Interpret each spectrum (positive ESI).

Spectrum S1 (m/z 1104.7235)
682.6364 100 C42H84NO5+
683.6393 56
684.6375 16
282.2673 11
664.6224 7 C42H82NO4+
680.6483 6
685.6485 5 C46H85O3+
665.6263 5
300.2790 4
424.3858 4
308.2587 3
646.6105 3
Assignment: [M+H]+ of C54H106NO19P; a weak lead is MIPC-D (C24), CCCCCCCCCCCCCCCCCCCCCC(O)C(O)C(=O)NC(COP(=O)(O)OC1C(O)C(O)C(O)C(O)C1OC1OC(CO)C(O)C(O)C1O)C(O)C(O)CCCCCCCCCCCCCC or something close to it. (p = 0.52). Observed at 6.3 min.
Candidates for C54H106NO19P [M+H]+, with the chance of each: MIPC-D (C24), CCCCCCCCCCCCCCCCCCCCCC(O)C(O)C(=O)NC(COP(=O)(O)OC1C(O)C(O)C(O)C(O)C1OC1OC(CO)C(O)C(O)C1O)C(O)C(O)CCCCCCCCCCCCCC: 16%; not listed: 84%

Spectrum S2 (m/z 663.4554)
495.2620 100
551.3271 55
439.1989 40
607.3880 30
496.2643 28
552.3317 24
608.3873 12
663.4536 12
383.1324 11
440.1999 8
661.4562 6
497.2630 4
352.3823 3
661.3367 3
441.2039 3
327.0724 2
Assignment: Composition C42H64O4P+; not identified further. A better scan would help confirm this. Observed at 8.4 min.

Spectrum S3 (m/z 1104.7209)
682.6345 100 C42H84NO5+
683.6388 57
684.6442 14
664.6270 7
680.6534 7 C43H86NO4+
282.2644 5
665.6366 3
646.6037 3
Assignment: [M+H]+ of C54H106NO19P; a weak lead is MIPC-D (C24), CCCCCCCCCCCCCCCCCCCCCC(O)C(O)C(=O)NC(COP(=O)(O)OC1C(O)C(O)C(O)C(O)C1OC1OC(CO)C(O)C(O)C1O)C(O)C(O)CCCCCCCCCCCCCC or something close to it. (p = 0.52). Observed at 5.7 min.
Candidates for C54H106NO19P [M+H]+, with the chance of each: MIPC-D (C24), CCCCCCCCCCCCCCCCCCCCCC(O)C(O)C(=O)NC(COP(=O)(O)OC1C(O)C(O)C(O)C(O)C1OC1OC(CO)C(O)C(O)C1O)C(O)C(O)CCCCCCCCCCCCCC: 16%; not listed: 84%

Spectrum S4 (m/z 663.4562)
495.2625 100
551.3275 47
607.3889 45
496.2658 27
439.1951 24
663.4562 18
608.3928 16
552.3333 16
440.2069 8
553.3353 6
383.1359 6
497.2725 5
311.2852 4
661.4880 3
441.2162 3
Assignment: Composition C42H64O4P+; not identified further. A better scan would help confirm this. Observed at 8.5 min.

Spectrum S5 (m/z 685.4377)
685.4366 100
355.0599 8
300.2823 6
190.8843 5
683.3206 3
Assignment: Best ion formula, uncertain: C42H63NaO4P+. Another ion of the same compound would help confirm this. Observed at 7.1 min.

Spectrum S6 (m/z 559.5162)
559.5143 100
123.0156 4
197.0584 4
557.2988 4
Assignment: Likely inorganic or metal-containing ion. A better scan would help confirm this. (p = 0.61). Observed at 8.8 min.

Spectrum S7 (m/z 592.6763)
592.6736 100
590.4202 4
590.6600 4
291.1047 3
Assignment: Best ion formula, uncertain: C41H86N+. Observed at 6.0 min.

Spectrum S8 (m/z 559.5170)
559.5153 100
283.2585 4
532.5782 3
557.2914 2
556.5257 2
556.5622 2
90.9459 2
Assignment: Likely inorganic or metal-containing ion. (p = 0.65). Observed at 8.7 min.

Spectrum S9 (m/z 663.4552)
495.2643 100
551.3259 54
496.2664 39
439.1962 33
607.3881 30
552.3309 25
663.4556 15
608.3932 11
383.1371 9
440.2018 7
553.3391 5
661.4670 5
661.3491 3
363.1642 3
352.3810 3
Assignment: [M+H]+ of C42H63O4P, probably Tris(2,4-di-tert-butylphenyl)phosphate, CC(C)(C)c1ccc(OP(=O)(Oc2ccc(C(C)(C)C)cc2C(C)(C)C)Oc2ccc(C(C)(C)C)cc2C(C)(C)C)c(C(C)(C)C)c1. Observed at 8.4 min.

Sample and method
Instrument: impact HD
Run type: blank
Data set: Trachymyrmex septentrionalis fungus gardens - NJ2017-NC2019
